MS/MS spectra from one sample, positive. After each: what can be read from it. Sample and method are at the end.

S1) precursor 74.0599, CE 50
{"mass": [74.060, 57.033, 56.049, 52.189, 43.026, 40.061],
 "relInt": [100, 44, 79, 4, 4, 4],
 "annotation": ["C3H8NO+ precursor", "C3H5O+ (loss of NH3)", "C3H6N+ (loss of H2O)", "", "", ""]}
Result: The ion is C3H8NO+. Possibly formed in the source. Estimated probability 1.00. Observed at 13.5 min.

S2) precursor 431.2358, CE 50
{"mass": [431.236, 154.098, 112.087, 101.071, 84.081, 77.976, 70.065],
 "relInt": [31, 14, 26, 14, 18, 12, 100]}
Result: By mass alone: 112.087 C5H10N3+, 101.071 C4H9N2O+, 84.081 C5H10N+, 70.065 C4H8N+. No confident formula. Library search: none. Observed at 13.5 min.

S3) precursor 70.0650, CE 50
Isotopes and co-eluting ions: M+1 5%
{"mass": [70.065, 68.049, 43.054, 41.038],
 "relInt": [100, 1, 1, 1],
 "annotation": ["C4H8N+ precursor", "", "C3H7+ (loss of HCN)", "C3H5+ (loss of CH3N)"]}
Result: The ion is C4H8N+. Estimated probability 0.99. Observed at 13.5 min.

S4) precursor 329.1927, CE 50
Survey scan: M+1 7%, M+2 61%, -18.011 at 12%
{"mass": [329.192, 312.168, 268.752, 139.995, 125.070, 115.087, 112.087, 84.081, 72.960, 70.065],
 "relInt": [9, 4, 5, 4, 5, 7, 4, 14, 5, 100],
 "annotation": ["C13H25N6O4+ precursor", "", "", "", "C6H9N2O+", "C5H11N2O+", "C5H10N3+", "C5H10N+", "", "C4H8N+"]}
Result: [M+H]+ of C13H24N6O4; a weak lead is Pro-Arg-Gly, NC(N)=NCCCC(NC(=O)C1CCCN1)C(=O)NCC(=O)O or something close to it. Likely class: Polypeptides. Estimated probability 0.66. Observed at 13.5 min.
Chance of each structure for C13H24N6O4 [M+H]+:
0.66 Pro-Arg-Gly, NC(N)=NCCCC(NC(=O)C1CCCN1)C(=O)NCC(=O)O
0.34 something else

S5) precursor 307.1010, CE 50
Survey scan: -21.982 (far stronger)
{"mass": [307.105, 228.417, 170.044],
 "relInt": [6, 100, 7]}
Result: The ion is C11H16N4NaO5+. This scan alone may not settle the call. Some main peaks are unassigned, so the spectrum may be mixed. Observed at 13.5 min.

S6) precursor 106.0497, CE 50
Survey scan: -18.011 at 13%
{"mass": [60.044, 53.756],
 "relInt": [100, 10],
 "annotation": ["C2H6NO+ (loss of CH2O2)", ""]}
Result: Ion C3H8NO3+, likely [M+H]+ of C3H7NO3; structure open. This scan alone may not settle the call. Estimated probability 0.86. Observed at 13.6 min.
Chance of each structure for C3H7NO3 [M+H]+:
0.10 SERINE, NC(CO)C(=O)O
0.90 something else

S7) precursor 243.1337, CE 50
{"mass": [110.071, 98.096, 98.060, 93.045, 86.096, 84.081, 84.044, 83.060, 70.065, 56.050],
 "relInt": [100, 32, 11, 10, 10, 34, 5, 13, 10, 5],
 "annotation": ["", "C6H12N+ (loss of C5H7NO4)", "C5H8NO+ (loss of C6H11NO3)", "C5H5N2+ (loss of C6H14O4)", "C5H12N+ (loss of C6H7NO4)", "C5H10N+ (loss of C6H9NO4)", "C4H6NO+ (loss of C7H13NO3)", "C4H7N2+ (loss of C7H12O4)", "C4H8N+ (loss of C7H11NO4)", "C3H6N+ (loss of C8H13NO4)"]}
Result: The ion is C11H19N2O4+. This scan alone may not settle the call. Estimated probability 0.96. The spectrum may be mixed. Observed at 13.6 min.

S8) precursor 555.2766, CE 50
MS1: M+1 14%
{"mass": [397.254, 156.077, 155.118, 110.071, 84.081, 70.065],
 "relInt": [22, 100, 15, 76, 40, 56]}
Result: By mass alone: 156.077 C6H10N3O2+, 155.118 C8H15N2O+, 110.071 C5H8N3+, 84.081 C5H10N+, 70.065 C4H8N+. Formula candidates: C24H39N6O9+ 0.18. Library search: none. Observed at 13.6 min.

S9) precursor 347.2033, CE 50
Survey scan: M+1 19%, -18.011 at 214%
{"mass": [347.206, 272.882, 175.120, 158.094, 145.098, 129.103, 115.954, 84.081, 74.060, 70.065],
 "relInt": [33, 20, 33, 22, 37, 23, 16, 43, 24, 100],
 "annotation": ["C13H27N6O5+ precursor", "", "C6H15N4O2+ (loss of C7H12N2O3)", "", "C6H13N2O2+", "C6H13N2O+", "", "C5H10N+", "C3H8NO+", "C4H8N+"]}
Result: Ion C13H27N6O5+, likely [M+H]+ of C13H26N6O5; structure open. Estimated probability 0.81. Observed at 13.6 min.

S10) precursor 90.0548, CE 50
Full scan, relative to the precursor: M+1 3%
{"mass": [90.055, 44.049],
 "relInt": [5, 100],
 "annotation": ["C3H8NO2+ precursor", "C2H6N+ (loss of CH2O2)"]}
Result: [M+H]+ of C3H7NO2; best candidate, uncertain: Alanine, CC(N)C(=O)O. Likely class: Carboxylic acids and derivatives. Estimated probability 0.51. Observed at 13.6 min.
Chance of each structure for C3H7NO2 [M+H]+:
0.51 Alanine, CC(N)C(=O)O
0.13 Sarcosine, CNCC(=O)O
0.36 something else

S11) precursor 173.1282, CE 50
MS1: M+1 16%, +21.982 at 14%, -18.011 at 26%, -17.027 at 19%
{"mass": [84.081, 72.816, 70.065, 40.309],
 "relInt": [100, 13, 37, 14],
 "annotation": ["C5H10N+ (loss of C3H7NO2)", "", "C4H8N+ (loss of C4H9NO2)", ""]}
Result: Ion C8H17N2O2+, likely [M+H]+ of C8H16N2O2; structure open. Estimated probability 0.97. Observed at 13.6 min.

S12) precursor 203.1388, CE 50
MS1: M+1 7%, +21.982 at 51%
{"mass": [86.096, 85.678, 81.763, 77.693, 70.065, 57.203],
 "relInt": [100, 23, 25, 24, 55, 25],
 "annotation": ["C5H12N+ (loss of C4H7NO3)", "", "", "", "C4H8N+ (loss of C5H11NO3)", ""]}
Result: Ion C9H19N2O3+, likely [M+H]+ of C9H18N2O3; structure open. This scan alone may not settle the call. Estimated probability 0.78. Observed at 13.6 min.
Chance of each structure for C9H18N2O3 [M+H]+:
0.31 Ala-Leu, CC(C)CC(NC(=O)C(C)N)C(=O)O
0.05 Leu-ala, CC(C)CC(N)C(=O)NC(C)C(=O)O
0.05 Ala-Ile, CCC(C)C(NC(=O)C(C)N)C(=O)O
0.59 something else

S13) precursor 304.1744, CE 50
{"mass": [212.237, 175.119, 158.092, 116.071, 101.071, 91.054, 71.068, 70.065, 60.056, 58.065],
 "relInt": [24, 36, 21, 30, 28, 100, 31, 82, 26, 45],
 "annotation": ["", "", "", "", "", "C7H7+", "", "", "", ""]}
Result: Ion formula probably C14H26NO6+. This spectrum alone may not be enough to confirm it. Estimated probability 0.56. The spectrum may be mixed. Observed at 13.6 min.

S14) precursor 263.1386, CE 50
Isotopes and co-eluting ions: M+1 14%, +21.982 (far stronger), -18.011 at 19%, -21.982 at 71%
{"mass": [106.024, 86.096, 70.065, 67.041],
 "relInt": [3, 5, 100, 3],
 "annotation": ["", "C5H12N+ (loss of C9H7NO3)", "C4H8N+ (loss of C10H11NO3)", ""]}
Result: Ion formula probably C14H19N2O3+. Estimated probability 0.51. Observed at 13.6 min.
Chance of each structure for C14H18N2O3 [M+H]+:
0.28 Prolylyphenylalanine, O=C(O)C(Cc1ccccc1)NC(=O)C1CCCN1
0.72 something else

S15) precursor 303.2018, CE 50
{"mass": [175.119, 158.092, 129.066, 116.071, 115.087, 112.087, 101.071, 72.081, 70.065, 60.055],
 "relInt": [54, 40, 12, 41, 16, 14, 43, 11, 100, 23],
 "annotation": ["C6H15N4O2+ (loss of C7H12O2)", "C6H12N3O2+ (loss of C7H15NO2)", "C5H9N2O2+ (loss of C8H18N2O2)", "C5H10NO2+ (loss of C8H17N3O2)", "C5H11N2O+ (loss of C8H16N2O3)", "C5H10N3+ (loss of C8H17NO4)", "C4H9N2O+", "C4H10N+", "C4H8N+", ""]}
Result: Ion C13H27N4O4+, likely [M+H]+ of C13H26N4O4; structure open. Estimated probability 0.83. The spectrum may be mixed. Observed at 13.6 min.

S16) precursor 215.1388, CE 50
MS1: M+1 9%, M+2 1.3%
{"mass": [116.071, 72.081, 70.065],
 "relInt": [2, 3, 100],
 "annotation": ["", "", "C4H8N+ (loss of C6H11NO3)"]}
Result: [M+H]+ of C10H18N2O3; probably H-Pro-Val-OH, CC(C)C(NC(=O)C1CCCN1)C(=O)O or a near isomer. Estimated probability 0.78. Observed at 13.6 min.
Chance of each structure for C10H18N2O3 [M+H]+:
0.78 H-Pro-Val-OH, CC(C)C(NC(=O)C1CCCN1)C(=O)O
0.22 something else

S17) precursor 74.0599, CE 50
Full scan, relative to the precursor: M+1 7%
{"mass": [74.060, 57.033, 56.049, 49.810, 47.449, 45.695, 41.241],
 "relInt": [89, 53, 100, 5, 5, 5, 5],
 "annotation": ["C3H8NO+ precursor", "C3H5O+ (loss of NH3)", "C3H6N+ (loss of H2O)", "", "", "", ""]}
Result: The ion is C3H8NO+. Possibly formed in the source. Estimated probability 1.00. Observed at 13.6 min.

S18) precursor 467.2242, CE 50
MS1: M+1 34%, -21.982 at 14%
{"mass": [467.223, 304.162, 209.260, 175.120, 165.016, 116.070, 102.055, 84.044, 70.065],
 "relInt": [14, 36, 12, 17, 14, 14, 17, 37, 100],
 "annotation": ["C20H31N6O7+ precursor", "C11H22N5O5+ (loss of C9H9NO2)", "", "C6H15N4O2+", "", "C5H10NO2+", "C4H8NO2+", "C4H6NO+", "C4H8N+"]}
Result: [M+H]+ of C20H30N6O7; a weak lead is Arg-Glu-Tyr, NC(N)=NCCCC(N)C(=O)NC(CCC(=O)O)C(=O)NC(Cc1ccc(O)cc1)C(=O)O or something close to it. This scan alone may not settle the call. Estimated probability 0.52. Observed at 13.6 min.
Chance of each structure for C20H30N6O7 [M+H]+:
0.21 Arg-Glu-Tyr, NC(N)=NCCCC(N)C(=O)NC(CCC(=O)O)C(=O)NC(Cc1ccc(O)cc1)C(=O)O
0.03 Glu-Arg-Tyr, NC(N)=NCCCC(NC(=O)C(N)CCC(=O)O)C(=O)NC(Cc1ccc(O)cc1)C(=O)O
0.76 something else

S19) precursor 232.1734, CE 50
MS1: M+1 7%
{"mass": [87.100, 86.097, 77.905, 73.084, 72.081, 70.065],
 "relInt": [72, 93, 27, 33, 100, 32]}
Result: [M+H]+ of C11H22N2O3; a weak lead is ValylIsoleucine, CCC(C)C(NC(=O)C(N)C(C)C)C(=O)O or something close to it. Likely class: Carboxylic acids and derivatives. The selected precursor is its M+1 isotope peak. Estimated probability 0.51. Observed at 13.6 min.

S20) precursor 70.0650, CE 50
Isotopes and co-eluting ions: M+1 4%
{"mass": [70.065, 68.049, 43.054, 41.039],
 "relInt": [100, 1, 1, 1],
 "annotation": ["C4H8N+ precursor", "", "C3H7+ (loss of HCN)", "C3H5+ (loss of CH3N)"]}
Result: The ion is C4H8N+. Estimated probability 0.99. Observed at 13.6 min.

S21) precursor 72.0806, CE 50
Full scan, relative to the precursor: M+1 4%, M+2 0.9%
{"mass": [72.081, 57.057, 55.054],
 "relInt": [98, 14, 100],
 "annotation": ["C4H10N+ precursor", "", "C4H7+ (loss of NH3)"]}
Result: The ion is C4H10N+. Possibly formed in the source. Estimated probability 1.00. Observed at 13.6 min.

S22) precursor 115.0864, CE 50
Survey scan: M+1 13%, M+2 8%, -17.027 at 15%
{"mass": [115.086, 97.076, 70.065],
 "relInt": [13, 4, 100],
 "annotation": ["C5H11N2O+ precursor", "C5H9N2+ (loss of H2O)", "C4H8N+ (loss of CH3NO)"]}
Result: The ion is C5H11N2O+. Likely class: Carboxylic acids and derivatives. Estimated probability 1.00. Observed at 13.6 min.
Chance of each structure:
0.27 3-aminopiperidin-2-one, NC1CCCNC1=O as [M+H]+
0.27 Ornithine, NCCCC(N)C(=O)O as [M+H-H2O]+
0.07 prolinamide, NC(=O)C1CCCN1 as [M+H]+
0.39 something else

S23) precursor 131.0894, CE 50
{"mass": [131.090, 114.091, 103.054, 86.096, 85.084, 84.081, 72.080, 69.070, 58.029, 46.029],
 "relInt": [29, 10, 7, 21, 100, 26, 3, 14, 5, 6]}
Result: The ion is C6H12NO2+. The selected precursor is its M+1 isotope peak. The spectrum may be mixed. Observed at 13.6 min.

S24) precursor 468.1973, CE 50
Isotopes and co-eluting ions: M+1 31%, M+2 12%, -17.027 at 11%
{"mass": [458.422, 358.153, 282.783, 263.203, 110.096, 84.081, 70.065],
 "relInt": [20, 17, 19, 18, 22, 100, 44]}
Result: By mass alone: 110.096 C7H12N+, 84.081 C5H10N+, 70.065 C4H8N+. Formula candidates: C21H30N3O9+ 0.30. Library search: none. Observed at 13.6 min.

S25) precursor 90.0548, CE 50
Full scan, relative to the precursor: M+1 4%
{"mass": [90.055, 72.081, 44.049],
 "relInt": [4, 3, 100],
 "annotation": ["C3H8NO2+ precursor", "", "C2H6N+ (loss of CH2O2)"]}
Result: Ion C3H8NO2+, likely [M+H]+ of C3H7NO2; structure open. Estimated probability 0.76. Observed at 13.6 min.
Chance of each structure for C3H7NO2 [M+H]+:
0.34 Alanine, CC(N)C(=O)O
0.04 beta-Alanine, NCCC(=O)O
0.04 Sarcosine, CNCC(=O)O
0.58 something else

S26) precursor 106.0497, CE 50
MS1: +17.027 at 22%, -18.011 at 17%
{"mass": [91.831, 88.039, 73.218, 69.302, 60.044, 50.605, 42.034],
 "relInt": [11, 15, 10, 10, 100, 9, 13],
 "annotation": ["", "C3H6NO2+ (loss of H2O)", "", "", "C2H6NO+ (loss of CH2O2)", "", "C2H4N+ (loss of CH2O2 + H2O)"]}
Result: Likely SERINE, NC(CO)C(=O)O (C3H7NO3, [M+H]+). Likely class: Carboxylic acids and derivatives. Estimated probability 0.72. Observed at 13.7 min.
Chance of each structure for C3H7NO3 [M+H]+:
0.72 SERINE, NC(CO)C(=O)O
0.28 something else

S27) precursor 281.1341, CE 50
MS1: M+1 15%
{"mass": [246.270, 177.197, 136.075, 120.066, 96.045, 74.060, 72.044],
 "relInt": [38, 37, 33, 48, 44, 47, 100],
 "annotation": ["", "", "C8H10NO+ (loss of C2H11NO6)", "C4H10NO3+ (loss of C6H11NO4)", "C5H6NO+ (loss of C5H15NO6)", "C3H8NO+", "C3H6NO+"]}
Result: Ion formula probably C10H21N2O7+. This scan alone may not settle the call. Estimated probability 0.80. Observed at 13.7 min.
Chance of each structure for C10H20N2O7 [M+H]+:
0.11 CC(O)C(N)C(=O)OC1OC(CO)C(O)C(O)C1N
0.89 something else

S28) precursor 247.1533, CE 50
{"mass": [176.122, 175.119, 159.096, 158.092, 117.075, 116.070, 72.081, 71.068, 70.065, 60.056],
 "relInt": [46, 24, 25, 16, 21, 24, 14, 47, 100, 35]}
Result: By mass alone: 72.081 C4H10N+, 70.065 C4H8N+. No confident formula. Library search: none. The spectrum may be mixed. Observed at 13.7 min.

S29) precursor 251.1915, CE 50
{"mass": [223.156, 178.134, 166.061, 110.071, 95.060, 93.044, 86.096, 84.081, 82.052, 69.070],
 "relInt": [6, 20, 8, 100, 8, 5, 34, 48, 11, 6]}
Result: By mass alone: 86.096 C5H12N+. No confident formula. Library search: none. The spectrum may be mixed. Observed at 13.7 min.

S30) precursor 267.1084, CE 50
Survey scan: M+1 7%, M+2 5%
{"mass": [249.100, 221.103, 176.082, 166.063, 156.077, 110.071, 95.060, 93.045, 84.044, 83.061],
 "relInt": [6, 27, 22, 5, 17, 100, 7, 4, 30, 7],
 "annotation": ["", "C10H13N4O2+ (loss of CH2O2)", "C9H10N3O+ (loss of C2H5NO3)", "", "C6H10N3O2+ (loss of C5H5NO2)", "C5H8N3+ (loss of C6H7NO4)", "C5H7N2+ (loss of C6H8N2O4)", "C5H5N2+ (loss of C6H10N2O4)", "C4H6NO+ (loss of C7H9N3O3)", "C4H7N2+ (loss of C7H8N2O4)"]}
Result: [M+H]+ of C11H14N4O4; a weak lead is O=C1CCC(C(=O)NC(Cc2cnc[nH]2)C(=O)O)N1 or something close to it. Likely class: Carboxylic acids and derivatives. Estimated probability 0.52. Observed at 13.7 min.
Chance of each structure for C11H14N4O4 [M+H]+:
0.37 O=C1CCC(C(=O)NC(Cc2cnc[nH]2)C(=O)O)N1
0.63 something else

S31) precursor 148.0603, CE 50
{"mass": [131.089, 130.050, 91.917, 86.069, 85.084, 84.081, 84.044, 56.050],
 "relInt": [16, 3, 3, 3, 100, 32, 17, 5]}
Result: The ion is C5H10NO4+. Possibly formed in the source. Some main peaks are unassigned, so the spectrum may be mixed. The spectrum may be mixed. Observed at 13.7 min.

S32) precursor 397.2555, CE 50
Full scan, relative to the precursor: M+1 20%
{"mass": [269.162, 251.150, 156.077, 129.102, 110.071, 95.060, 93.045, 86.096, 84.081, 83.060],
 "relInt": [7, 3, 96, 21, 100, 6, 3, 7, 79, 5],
 "annotation": ["", "", "C6H10N3O2+", "C6H13N2O+", "C5H8N3+", "C5H7N2+", "", "C5H12N+", "C5H10N+", "C4H7N2+"]}
Result: [M+H]+ of C18H32N6O4; a weak lead is CC(C)CC(NC(=O)C(Cc1cnc[nH]1)NC(=O)C(N)CCCCN)C(=O)O or something close to it. Estimated probability 0.53. Observed at 13.7 min.

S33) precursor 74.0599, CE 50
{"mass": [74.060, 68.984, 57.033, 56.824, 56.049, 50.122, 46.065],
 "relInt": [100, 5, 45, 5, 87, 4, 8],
 "annotation": ["C3H8NO+ precursor", "", "C3H5O+ (loss of NH3)", "", "C3H6N+ (loss of H2O)", "", "C2H8N+ (loss of CO)"]}
Result: Ion C3H8NO+, likely [M+H]+ of C3H7NO; structure open. Estimated probability 0.89. Observed at 13.7 min.
Chance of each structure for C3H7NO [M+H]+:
0.39 Aminoacetone, CC(=O)CN
0.09 Propanamide, CCC(N)=O
0.03 2-aminoprop-2-en-1-ol, C=C(N)CO
0.49 something else

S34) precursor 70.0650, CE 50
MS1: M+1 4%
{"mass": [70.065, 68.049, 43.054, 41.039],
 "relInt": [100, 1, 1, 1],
 "annotation": ["C4H8N+ precursor", "", "C3H7+ (loss of HCN)", "C3H5+ (loss of CH3N)"]}
Result: The ion is C4H8N+. Estimated probability 0.99. Observed at 13.7 min.

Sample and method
Acquired on: Thermo Orbitrap Exploris 240
Run type: pooled QC
This injection: material: Bacterial cells
Data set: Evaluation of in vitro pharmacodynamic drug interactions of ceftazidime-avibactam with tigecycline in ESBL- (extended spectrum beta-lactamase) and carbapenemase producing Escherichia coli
